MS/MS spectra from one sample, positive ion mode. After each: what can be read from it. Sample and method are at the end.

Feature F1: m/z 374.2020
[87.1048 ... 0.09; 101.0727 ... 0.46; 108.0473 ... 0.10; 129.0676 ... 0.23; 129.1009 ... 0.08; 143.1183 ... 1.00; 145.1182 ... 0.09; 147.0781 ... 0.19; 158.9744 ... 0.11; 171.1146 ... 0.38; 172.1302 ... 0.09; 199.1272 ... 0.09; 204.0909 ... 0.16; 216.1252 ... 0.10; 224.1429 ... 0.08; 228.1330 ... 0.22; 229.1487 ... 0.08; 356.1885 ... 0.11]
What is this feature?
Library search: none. No confident formula. RT 2.1 min.

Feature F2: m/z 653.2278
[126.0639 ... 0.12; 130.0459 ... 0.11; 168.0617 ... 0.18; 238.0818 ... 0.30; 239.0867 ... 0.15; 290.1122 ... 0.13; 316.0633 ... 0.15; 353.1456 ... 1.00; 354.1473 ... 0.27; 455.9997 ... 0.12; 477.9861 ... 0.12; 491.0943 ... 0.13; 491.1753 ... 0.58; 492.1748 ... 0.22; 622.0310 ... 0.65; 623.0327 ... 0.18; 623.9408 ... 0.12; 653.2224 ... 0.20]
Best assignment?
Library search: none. No confident formula. Neutral losses: C6H10O5 to 491.1753. RT 2.2 min.

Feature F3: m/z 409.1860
[116.9453 ... 0.07; 118.0653 ... 0.07 C8H8N+; 128.9734 ... 0.08; 132.0847 ... 0.08; 136.0777 ... 0.09; 144.0835 ... 0.08; 146.0594 ... 0.41 C9H8NO+; 147.0635 ... 0.06; 159.0924 ... 0.10 C10H11N2+; 171.1551 ... 0.09; 173.1325 ... 0.07 C13H17+; 188.0711 ... 1.00 C11H10NO2+; 189.0796 ... 0.25; 190.0675 ... 0.10; 190.1333 ... 0.05 C11H16N3+; 192.0711 ... 0.05; 205.0962 ... 0.20 C11H13N2O2+; 220.0996 ... 0.12]
What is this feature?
C22H25N4O4+; most likely C22H24N4O4 as [M+H]+. No structure assigned. RT 2.8 min.

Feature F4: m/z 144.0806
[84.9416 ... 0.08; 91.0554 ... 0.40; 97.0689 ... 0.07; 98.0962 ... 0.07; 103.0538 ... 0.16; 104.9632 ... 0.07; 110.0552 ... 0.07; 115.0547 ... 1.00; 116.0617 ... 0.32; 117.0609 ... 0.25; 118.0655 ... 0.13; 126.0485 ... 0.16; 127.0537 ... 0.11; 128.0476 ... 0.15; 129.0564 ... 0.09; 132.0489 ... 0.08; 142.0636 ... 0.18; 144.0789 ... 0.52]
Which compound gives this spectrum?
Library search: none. Candidate ion formulas, none certain: C10H10N+ 0.95. If C10H10N+: fragments: 127.0537 C10H7+, 118.0655 C8H8N+, 115.0547 C9H7+, 103.0538 C8H7+, 91.0554 C7H7+. Neutral losses: NH3 to 127.0537. RT 3.4 min.

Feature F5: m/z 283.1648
[84.0807 ... 0.10 C5H10N+ loss of C9H13NO4; 85.0810 ... 0.12; 111.0461 ... 0.14; 112.0415 ... 0.12; 119.0539 ... 0.12; 120.0838 ... 0.17; 129.1160 ... 0.10; 132.0923 ... 0.12; 137.0615 ... 0.09; 138.0306 ... 0.23; 139.0401 ... 0.19 C7H7O3+ loss of C7H16N2O; 142.9538 ... 0.10; 145.0008 ... 0.10; 150.0553 ... 0.11 C8H8NO2+ loss of C6H15NO2; 153.0542 ... 1.00 C8H9O3+ loss of C6H14N2O; 185.0959 ... 0.10 C13H13O+ loss of CH10N2O3; 241.0532 ... 0.11; 266.1483 ... 0.11]
Which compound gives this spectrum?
C14H23N2O4+; most likely C14H22N2O4 as [M+H]+. No structure assigned. This scan alone may not settle the call. RT 3.4 min.

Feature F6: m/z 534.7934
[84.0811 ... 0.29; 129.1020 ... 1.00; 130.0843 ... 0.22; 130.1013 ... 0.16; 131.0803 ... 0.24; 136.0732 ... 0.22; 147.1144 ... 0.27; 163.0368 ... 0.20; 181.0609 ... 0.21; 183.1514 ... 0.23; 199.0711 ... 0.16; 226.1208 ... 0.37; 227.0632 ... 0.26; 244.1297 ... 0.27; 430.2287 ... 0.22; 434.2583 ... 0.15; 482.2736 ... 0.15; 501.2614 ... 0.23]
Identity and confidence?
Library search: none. No confident formula. Fragments with one fitting formula: 131.0803 C5H11N2O2+, 84.0811 C5H10N+. RT 3.7 min.

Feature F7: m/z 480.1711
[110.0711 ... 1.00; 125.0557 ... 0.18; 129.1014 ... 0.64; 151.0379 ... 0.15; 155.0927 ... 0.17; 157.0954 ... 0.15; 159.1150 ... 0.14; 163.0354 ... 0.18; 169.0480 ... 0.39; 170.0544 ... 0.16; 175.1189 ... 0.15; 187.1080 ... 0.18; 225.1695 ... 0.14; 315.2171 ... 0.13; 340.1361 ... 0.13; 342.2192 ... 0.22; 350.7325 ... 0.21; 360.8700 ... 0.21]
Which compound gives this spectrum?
Ion formula probably C19H30NO13+. This scan alone may not settle the call. Much of the strong signal is not assigned to this ion. RT 3.8 min.

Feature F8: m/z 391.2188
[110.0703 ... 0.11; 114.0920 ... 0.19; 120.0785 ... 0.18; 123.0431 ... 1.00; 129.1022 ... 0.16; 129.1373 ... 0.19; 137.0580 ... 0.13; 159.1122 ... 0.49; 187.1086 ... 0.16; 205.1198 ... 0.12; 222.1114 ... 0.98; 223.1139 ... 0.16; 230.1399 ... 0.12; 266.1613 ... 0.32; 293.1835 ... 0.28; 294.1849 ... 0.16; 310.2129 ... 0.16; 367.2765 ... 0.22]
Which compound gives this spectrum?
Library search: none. No confident formula. Fragments with one fitting formula: 129.1373 C7H17N2+, 114.0920 C6H12NO+. RT 3.9 min.

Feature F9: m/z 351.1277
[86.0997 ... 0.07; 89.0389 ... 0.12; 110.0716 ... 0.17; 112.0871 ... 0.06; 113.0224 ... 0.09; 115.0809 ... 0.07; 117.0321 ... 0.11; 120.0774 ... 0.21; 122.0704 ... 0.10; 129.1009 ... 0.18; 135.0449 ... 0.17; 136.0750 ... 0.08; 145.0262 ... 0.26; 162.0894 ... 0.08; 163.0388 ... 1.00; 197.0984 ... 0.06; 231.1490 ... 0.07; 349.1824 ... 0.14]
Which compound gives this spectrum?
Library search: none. No confident formula. Fragments with one fitting formula: 89.0389 C7H5+. RT 4.3 min.

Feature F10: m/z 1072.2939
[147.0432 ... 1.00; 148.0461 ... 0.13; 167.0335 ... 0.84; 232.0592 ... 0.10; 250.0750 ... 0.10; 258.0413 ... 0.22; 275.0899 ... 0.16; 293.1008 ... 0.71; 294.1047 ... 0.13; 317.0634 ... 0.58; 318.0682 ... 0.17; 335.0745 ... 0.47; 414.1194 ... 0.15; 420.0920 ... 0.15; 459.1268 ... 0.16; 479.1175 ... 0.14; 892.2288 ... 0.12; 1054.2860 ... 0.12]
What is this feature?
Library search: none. No confident formula. Neutral losses: H2O to 1054.2860, C6H12O6 to 892.2288. RT 4.3 min.

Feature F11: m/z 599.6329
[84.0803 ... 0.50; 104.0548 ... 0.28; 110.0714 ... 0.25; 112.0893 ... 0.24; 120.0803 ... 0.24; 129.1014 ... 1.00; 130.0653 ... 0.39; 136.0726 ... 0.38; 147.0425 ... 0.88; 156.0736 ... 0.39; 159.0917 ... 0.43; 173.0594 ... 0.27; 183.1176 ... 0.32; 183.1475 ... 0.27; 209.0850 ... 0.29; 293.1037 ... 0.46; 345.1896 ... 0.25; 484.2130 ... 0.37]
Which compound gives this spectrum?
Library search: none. No confident formula. Fragments with one fitting formula: 130.0653 C9H8N+, 84.0803 C5H10N+. RT 4.6 min.

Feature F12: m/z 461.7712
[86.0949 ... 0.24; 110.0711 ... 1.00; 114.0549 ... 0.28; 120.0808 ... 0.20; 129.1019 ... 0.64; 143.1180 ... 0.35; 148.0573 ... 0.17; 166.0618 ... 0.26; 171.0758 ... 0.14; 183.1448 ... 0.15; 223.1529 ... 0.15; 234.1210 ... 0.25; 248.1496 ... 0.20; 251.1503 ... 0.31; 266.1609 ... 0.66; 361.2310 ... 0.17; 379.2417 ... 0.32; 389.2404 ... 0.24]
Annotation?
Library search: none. No confident formula. Fragments with one fitting formula: 114.0549 C5H8NO2+. RT 4.9 min.

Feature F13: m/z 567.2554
[86.0977 ... 0.20 C5H12N+; 110.0726 ... 0.16; 115.0510 ... 0.26 C4H7N2O2+; 120.0805 ... 0.89; 129.1020 ... 0.52; 130.0506 ... 0.36 C5H8NO3+; 132.0783 ... 0.54; 147.0768 ... 0.55 C5H11N2O3+; 159.0898 ... 0.30; 175.1161 ... 0.21; 187.0879 ... 0.50 C11H11N2O+; 246.1226 ... 1.00 C13H16N3O2+; 247.1268 ... 0.20; 274.1180 ... 0.91 C14H16N3O3+; 275.1273 ... 0.25; 277.1129 ... 0.31 C9H17N4O6+; 294.1441 ... 0.71 C14H20N3O4+; 295.1446 ... 0.23]
Identity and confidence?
Ion formula probably C28H35N6O7+. RT 5.1 min.
Candidates for C28H34N6O7 [M+H]+, with the chance of each: NC(=O)CCC(NC(=O)C(Cc1ccccc1)NC(=O)C(Cc1c[nH]c2ccccc12)NC(=O)C(N)CO)C(=O)O (in silico), p=0.06 | NC(=O)CCC(NC(=O)C(CO)NC(=O)C(N)Cc1c[nH]c2ccccc12)C(=O)NC(C=O)Cc1ccc(O)cc1, p=0.05 | none of these, p=0.89

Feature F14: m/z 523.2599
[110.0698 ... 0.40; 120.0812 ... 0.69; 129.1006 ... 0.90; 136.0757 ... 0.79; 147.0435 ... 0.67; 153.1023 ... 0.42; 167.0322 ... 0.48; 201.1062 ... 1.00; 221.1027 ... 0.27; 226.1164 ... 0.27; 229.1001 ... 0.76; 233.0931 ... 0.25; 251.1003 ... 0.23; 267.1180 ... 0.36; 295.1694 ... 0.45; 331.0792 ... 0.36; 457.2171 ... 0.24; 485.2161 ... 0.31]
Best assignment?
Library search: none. No confident formula. RT 5.1 min.

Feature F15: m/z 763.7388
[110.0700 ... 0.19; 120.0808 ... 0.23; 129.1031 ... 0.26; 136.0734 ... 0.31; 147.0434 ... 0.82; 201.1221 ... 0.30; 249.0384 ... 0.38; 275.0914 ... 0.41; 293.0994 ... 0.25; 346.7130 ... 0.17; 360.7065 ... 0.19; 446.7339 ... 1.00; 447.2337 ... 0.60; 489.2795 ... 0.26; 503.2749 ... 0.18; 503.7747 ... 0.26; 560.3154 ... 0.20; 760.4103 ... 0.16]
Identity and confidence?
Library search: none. No confident formula. RT 5.2 min.

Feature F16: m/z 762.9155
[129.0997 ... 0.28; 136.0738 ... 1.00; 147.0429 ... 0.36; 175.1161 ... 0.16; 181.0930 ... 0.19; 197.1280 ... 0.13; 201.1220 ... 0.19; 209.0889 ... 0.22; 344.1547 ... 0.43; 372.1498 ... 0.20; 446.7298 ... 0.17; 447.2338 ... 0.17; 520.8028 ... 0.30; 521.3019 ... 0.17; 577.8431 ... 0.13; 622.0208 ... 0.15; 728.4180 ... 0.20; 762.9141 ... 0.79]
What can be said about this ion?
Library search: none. No confident formula. RT 5.3 min.

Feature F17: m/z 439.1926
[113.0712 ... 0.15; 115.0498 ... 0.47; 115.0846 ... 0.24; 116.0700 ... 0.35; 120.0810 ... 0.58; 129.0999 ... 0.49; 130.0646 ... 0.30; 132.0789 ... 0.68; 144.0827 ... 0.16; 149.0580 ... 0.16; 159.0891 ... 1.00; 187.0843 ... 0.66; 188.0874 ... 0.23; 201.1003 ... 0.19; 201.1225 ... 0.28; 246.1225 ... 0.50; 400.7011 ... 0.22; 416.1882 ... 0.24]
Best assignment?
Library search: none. No confident formula. Fragments with one fitting formula: 116.0700 C5H10NO2+, 113.0712 C5H9N2O+. RT 5.4 min.

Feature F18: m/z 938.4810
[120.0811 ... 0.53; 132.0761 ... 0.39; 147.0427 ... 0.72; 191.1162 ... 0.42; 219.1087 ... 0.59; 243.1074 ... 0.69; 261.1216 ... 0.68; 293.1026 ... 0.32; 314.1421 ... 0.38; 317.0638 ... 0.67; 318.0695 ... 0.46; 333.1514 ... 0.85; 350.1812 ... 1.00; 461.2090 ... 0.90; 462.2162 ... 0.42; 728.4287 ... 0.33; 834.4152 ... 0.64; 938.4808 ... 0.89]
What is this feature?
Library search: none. No confident formula. RT 5.4 min.

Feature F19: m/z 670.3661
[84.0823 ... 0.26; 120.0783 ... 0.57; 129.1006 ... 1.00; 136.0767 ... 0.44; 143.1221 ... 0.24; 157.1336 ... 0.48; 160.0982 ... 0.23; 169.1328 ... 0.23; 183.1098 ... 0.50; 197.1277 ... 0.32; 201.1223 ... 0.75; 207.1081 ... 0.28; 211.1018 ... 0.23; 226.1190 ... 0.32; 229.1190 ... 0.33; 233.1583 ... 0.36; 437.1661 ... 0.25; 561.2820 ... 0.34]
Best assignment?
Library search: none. No confident formula. Fragments with one fitting formula: 136.0767 C8H10NO+. RT 5.4 min.

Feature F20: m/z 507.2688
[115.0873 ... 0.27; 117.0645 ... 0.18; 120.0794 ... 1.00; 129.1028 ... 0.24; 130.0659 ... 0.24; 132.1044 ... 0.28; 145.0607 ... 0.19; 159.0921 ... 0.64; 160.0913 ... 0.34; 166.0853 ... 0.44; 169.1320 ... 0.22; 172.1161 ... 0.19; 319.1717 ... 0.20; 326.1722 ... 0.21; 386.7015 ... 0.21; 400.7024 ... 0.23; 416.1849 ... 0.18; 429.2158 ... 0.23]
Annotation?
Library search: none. No confident formula. Fragments with one fitting formula: 130.0659 C9H8N+, 117.0645 C4H9N2O2+, 115.0873 C5H11N2O+. RT 5.6 min.

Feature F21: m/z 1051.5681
[85.0283 ... 0.25 C4H5O2+; 129.0545 ... 0.18 C6H9O3+; 147.0648 ... 0.69 C6H11O4+; 163.0602 ... 0.20 C6H11O5+; 185.1223 ... 0.22; 253.1953 ... 0.62 C19H25+; 271.2068 ... 0.24 C19H27O+; 309.1126 ... 0.35 C19H17O4+; 383.3309 ... 1.00 C27H43O+; 384.3387 ... 0.29; 401.3431 ... 0.72 C27H45O2+; 402.3449 ... 0.19; 545.3832 ... 0.35; 546.3910 ... 0.27; 593.3651 ... 0.25 C33H53O9+; 885.4695 ... 0.27 C41H73O20+ loss of C10H14O2; 886.4693 ... 0.25; 1049.0826 ... 0.24]
What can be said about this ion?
C51H87O22+; most likely C51H86O22 as [M+H]+. No structure assigned. Class: Steroids and steroid derivatives. RT 6.1 min.

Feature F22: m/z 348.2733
[93.0689 ... 0.29 C7H9+; 97.1020 ... 0.20 C7H13+; 98.1042 ... 0.16; 107.0850 ... 0.19 C8H11+; 109.1017 ... 0.68 C8H13+; 119.0832 ... 0.23; 121.0990 ... 0.27; 125.0959 ... 0.29 C8H13O+; 135.0811 ... 0.19 C9H11O+; 135.1153 ... 0.21; 139.1187 ... 0.20; 149.1301 ... 0.21; 155.1071 ... 1.00 C9H15O2+ loss of C9H23NO3; 159.1157 ... 0.24 C12H15+ loss of C6H23NO5; 173.1171 ... 0.19 C9H17O3+ loss of C9H21NO2; 193.1579 ... 0.18; 195.1369 ... 0.20; 277.2133 ... 0.20]
Identity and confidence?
C18H38NO5+; most likely C18H34O5 as [M+NH4]+. No structure assigned. RT 6.6 min.

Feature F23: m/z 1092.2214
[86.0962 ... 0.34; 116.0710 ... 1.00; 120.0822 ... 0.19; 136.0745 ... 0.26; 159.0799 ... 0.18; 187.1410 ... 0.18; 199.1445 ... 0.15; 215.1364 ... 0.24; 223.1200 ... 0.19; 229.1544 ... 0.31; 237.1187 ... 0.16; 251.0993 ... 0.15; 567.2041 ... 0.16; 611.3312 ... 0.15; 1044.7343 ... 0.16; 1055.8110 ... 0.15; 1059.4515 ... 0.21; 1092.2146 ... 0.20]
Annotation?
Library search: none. No confident formula. Fragments with one fitting formula: 116.0710 C5H10NO2+, 86.0962 C5H12N+. RT 6.7 min.

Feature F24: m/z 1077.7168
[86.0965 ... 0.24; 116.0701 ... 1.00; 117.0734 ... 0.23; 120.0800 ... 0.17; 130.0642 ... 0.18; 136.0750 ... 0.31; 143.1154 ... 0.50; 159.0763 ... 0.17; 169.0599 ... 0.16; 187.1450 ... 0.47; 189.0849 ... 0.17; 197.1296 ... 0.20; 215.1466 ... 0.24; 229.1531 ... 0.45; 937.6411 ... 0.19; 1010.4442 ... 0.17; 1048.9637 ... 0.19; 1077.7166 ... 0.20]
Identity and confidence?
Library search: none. No confident formula. Fragments with one fitting formula: 116.0701 C5H10NO2+, 86.0965 C5H12N+. RT 6.7 min.

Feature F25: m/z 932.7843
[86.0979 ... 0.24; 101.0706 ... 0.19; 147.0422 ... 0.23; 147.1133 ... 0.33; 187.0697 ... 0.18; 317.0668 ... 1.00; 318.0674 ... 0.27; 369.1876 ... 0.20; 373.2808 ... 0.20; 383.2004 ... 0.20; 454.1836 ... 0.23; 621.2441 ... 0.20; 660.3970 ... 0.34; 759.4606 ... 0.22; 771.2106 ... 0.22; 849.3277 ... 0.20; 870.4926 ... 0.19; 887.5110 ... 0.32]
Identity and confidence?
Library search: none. No confident formula. Fragments with one fitting formula: 101.0706 C4H9N2O+. RT 6.7 min.

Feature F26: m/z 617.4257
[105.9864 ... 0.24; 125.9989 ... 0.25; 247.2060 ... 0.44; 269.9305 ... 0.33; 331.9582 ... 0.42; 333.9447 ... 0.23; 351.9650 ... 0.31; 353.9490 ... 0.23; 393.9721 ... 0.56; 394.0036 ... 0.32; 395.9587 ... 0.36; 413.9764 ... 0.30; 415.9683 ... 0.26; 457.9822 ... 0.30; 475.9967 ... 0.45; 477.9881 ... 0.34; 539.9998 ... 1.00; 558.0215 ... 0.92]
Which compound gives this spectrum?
Ion formula probably C33H61O10+. Much of the strong signal is not assigned to this ion. RT 9.5 min.

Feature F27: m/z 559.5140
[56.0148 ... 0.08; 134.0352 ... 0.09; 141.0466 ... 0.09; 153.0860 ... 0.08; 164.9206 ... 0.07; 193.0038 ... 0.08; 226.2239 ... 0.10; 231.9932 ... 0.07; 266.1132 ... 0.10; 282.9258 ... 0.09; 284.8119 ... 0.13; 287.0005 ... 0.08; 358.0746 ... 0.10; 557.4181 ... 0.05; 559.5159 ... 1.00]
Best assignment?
Composition C34H68N2NaO2+; not identified further. This ion alone may not settle the call. RT 12.7 min.

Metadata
Organism or sample type: Solanum tuberosum
Instrument: maXis Impact
Study design: Metabolites of potato tubers were profiled by C18 LC-MS/MS in positive mode. Six potato types with white, red or purple flesh were compared after six processing methods (raw, baked, fried, chipped, microwaved, steamed), with three replicates each.
Treatment: Baked
Flesh color: Purple
Method: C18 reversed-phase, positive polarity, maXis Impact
Material: potato tuber
Strain: Purple Majesty
Data set: Potato Metabolites - C18-LC-MS/MS - Positive Polarity
Keywords: Potato metabolites
